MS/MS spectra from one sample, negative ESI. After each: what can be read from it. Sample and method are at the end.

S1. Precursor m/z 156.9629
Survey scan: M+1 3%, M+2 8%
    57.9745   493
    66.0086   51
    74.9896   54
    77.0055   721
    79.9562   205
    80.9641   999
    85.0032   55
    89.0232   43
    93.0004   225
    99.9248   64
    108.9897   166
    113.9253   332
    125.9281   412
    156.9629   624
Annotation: Likely inorganic or metal-containing ion. Confidence 0.80. Elutes at 776 s. CE 30.

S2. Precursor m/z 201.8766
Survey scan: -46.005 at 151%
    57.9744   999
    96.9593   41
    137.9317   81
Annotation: Likely inorganic or metal-containing ion. A better scan would help confirm this. Confidence 0.78. Elutes at 777 s. CE 30.

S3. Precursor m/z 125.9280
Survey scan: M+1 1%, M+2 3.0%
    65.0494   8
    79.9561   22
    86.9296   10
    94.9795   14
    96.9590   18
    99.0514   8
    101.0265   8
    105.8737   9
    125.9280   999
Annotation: Likely inorganic or metal-containing ion. Confidence 0.80. Elutes at 778 s. CE 30.

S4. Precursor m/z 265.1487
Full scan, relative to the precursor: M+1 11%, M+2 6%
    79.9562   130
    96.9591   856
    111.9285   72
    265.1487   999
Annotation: Composition C12H25O4S-; not identified further. A better scan would help confirm this. Elutes at 779 s. CE 30.

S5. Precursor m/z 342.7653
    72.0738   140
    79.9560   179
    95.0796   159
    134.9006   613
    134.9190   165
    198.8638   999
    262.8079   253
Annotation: Likely inorganic or metal-containing ion. Confidence 0.80. Elutes at 779 s. CE 30.

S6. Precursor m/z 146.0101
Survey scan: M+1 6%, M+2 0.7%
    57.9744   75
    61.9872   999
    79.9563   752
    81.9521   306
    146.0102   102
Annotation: Likely inorganic or metal-containing ion. Confidence 0.80. Elutes at 780 s. CE 30.

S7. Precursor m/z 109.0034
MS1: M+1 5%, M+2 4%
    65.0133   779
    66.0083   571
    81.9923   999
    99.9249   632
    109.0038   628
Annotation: Likely inorganic or metal-containing ion. A better scan would help confirm this. Confidence 0.78. Elutes at 782 s. CE 30.

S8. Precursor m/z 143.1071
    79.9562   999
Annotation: Likely inorganic or metal-containing ion. Confidence 0.80. The spectrum may be mixed. Elutes at 782 s. CE 30.

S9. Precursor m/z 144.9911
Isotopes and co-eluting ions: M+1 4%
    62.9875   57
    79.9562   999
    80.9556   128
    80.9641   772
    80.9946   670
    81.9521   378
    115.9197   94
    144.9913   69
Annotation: Likely inorganic or metal-containing ion. Confidence 0.80. Elutes at 783 s. CE 30.

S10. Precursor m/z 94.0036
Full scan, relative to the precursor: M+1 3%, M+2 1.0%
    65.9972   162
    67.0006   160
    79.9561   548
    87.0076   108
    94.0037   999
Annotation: Likely inorganic or metal-containing ion. A better scan would help confirm this. Confidence 0.76. Elutes at 784 s. CE 30.

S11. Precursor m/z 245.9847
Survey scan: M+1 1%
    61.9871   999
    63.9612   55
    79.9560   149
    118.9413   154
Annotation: Likely inorganic or metal-containing ion. Confidence 0.80. Elutes at 784 s. CE 30.

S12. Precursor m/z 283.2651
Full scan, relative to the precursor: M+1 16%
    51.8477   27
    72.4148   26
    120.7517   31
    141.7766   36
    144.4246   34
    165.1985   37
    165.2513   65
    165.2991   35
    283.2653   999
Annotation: Composition C18H35O2-; not identified further. A better scan would help confirm this. Elutes at 784 s. CE 30.

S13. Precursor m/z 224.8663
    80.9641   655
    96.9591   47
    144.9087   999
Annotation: Likely inorganic or metal-containing ion. Confidence 0.80. Elutes at 785 s. CE 30.

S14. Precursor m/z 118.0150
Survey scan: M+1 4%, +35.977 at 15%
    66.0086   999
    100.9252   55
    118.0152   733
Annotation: Composition C3H4NO4-; not identified further. A better scan would help confirm this. Elutes at 785 s. CE 30.

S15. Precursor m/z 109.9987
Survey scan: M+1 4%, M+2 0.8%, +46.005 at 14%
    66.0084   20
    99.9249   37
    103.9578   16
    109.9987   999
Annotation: Likely inorganic or metal-containing ion. A better scan would help confirm this. Confidence 0.78. Elutes at 791 s. CE 30.

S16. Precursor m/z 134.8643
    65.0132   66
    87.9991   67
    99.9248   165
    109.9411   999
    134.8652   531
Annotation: Likely inorganic or metal-containing ion. Confidence 0.80. The spectrum may be mixed. Elutes at 791 s. CE 30.

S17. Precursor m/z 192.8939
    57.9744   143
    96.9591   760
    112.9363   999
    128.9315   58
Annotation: Likely inorganic or metal-containing ion. Confidence 0.80. Elutes at 794 s. CE 30.

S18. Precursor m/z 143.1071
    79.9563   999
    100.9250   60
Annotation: Likely inorganic or metal-containing ion. Confidence 0.80. The spectrum may be mixed. Elutes at 795 s. CE 30.

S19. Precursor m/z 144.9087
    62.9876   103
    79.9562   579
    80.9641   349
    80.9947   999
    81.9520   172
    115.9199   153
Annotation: Likely inorganic or metal-containing ion. Confidence 0.80. The spectrum may be mixed. Elutes at 795 s. CE 30.

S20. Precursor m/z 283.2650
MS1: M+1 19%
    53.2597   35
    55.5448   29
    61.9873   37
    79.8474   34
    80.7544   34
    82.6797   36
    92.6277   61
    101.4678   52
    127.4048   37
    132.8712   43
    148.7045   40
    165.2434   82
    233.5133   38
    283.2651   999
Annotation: Composition C18H35O2-; not identified further. A better scan would help confirm this. Elutes at 795 s. CE 30.

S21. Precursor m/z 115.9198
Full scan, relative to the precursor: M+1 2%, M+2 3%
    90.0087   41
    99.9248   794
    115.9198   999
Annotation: Likely inorganic or metal-containing ion. Confidence 0.80. Elutes at 796 s. CE 30.

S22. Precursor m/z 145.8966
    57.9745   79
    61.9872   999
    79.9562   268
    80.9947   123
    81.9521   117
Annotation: Likely inorganic or metal-containing ion. Confidence 0.80. The spectrum may be mixed. Elutes at 796 s. CE 30.

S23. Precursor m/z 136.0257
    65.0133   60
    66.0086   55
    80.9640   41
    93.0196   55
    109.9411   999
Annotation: Likely formula C4H3N5O ([M-H]-, ion C4H2N5O-). Some main peaks are unassigned, so the spectrum may be mixed. The spectrum may be mixed. Elutes at 798 s. CE 30.

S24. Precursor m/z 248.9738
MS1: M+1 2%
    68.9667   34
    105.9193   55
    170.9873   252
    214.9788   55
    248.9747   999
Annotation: Likely inorganic or metal-containing ion. Confidence 0.65. Elutes at 799 s. CE 30.

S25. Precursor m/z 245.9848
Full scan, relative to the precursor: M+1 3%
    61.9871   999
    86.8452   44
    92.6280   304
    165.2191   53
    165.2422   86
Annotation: Likely inorganic or metal-containing ion. A better scan would help confirm this. Confidence 0.78. Elutes at 800 s. CE 30.

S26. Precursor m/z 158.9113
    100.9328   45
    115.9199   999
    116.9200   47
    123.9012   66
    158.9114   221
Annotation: Likely inorganic or metal-containing ion. Confidence 0.80. The spectrum may be mixed. Elutes at 801 s. CE 30.

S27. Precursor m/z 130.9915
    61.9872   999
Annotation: Likely inorganic or metal-containing ion. A better scan would help confirm this. Confidence 0.70. Elutes at 802 s. CE 30.

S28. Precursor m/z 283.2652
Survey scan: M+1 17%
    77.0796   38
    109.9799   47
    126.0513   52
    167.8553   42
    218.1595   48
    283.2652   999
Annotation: Ion formula probably C18H35O2-. A better scan would help confirm this. Elutes at 806 s. CE 30.

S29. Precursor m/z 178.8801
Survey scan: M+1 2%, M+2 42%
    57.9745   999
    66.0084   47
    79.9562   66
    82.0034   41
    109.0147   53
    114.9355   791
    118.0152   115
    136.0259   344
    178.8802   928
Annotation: Likely inorganic or metal-containing ion. Confidence 0.80. Elutes at 807 s. CE 30.

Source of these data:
Organism: Homo sapiens
Acquired on: Thermo Q Exactive Orbitrap
This injection: material: cultured cells; strain: 5637 bladder cancer cell line; time: 24 h; treatment: normoxia (control); method: negative mode, reversed phase; chromatography: Reversed phase; Acquity UPLC HSS T3 (150 x 2.1mm,1.8um)
Study: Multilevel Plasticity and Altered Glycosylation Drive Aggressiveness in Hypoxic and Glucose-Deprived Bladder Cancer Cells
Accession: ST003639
